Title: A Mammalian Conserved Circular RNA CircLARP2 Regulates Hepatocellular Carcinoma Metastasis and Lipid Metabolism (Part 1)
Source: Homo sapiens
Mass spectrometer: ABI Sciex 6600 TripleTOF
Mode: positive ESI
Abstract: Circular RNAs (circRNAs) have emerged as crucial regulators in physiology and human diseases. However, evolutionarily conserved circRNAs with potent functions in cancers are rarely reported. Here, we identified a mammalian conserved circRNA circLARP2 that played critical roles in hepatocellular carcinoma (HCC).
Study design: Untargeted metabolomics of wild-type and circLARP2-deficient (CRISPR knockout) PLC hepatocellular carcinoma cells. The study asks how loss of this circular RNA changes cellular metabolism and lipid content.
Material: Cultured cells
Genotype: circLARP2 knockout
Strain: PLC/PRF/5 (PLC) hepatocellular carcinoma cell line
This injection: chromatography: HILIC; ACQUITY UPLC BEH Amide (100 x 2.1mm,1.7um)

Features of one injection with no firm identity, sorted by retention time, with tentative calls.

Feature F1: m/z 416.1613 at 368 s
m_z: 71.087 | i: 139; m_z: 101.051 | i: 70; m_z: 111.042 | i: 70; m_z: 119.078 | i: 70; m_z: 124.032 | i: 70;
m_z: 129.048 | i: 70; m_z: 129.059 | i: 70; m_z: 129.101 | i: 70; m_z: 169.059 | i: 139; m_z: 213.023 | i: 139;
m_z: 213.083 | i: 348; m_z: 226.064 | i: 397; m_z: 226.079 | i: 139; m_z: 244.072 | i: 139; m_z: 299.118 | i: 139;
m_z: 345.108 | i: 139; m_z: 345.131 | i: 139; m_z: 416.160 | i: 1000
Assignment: Best ion formula, uncertain: C15H27N3NaO9+. Another ion of the same compound would help confirm this.
Peaks:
m/z 71.087 C5H11+
m/z 111.042 C4H8NaO2+
m/z 129.101 C6H13N2O+
m/z 213.023 C5H9O9+
m/z 213.083 C7H14N2NaO4+
m/z 226.079 C7H13N3NaO4+
m/z 244.072 C12H10N3O3+
m/z 345.131 C14H21N2O8+ (loss of CH6NNaO)
m/z 416.160 C15H27N3NaO9+ (precursor)

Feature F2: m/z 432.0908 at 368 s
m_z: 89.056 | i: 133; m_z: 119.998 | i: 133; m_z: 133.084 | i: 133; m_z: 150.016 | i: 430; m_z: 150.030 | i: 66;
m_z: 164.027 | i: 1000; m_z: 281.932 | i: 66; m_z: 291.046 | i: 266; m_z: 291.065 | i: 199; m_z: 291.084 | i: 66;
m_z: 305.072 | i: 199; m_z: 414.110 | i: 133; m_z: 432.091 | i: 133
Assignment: No annotation.

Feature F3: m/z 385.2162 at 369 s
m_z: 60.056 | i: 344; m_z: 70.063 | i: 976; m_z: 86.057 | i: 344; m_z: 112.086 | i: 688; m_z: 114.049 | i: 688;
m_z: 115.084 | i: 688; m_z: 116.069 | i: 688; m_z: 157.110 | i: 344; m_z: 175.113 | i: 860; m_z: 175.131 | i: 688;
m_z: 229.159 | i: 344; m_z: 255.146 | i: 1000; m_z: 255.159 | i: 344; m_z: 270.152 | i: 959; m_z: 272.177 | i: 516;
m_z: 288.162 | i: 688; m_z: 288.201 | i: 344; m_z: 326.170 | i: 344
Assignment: Small ions: 116.069 C5H10NO2+. The spectrum may be mixed.
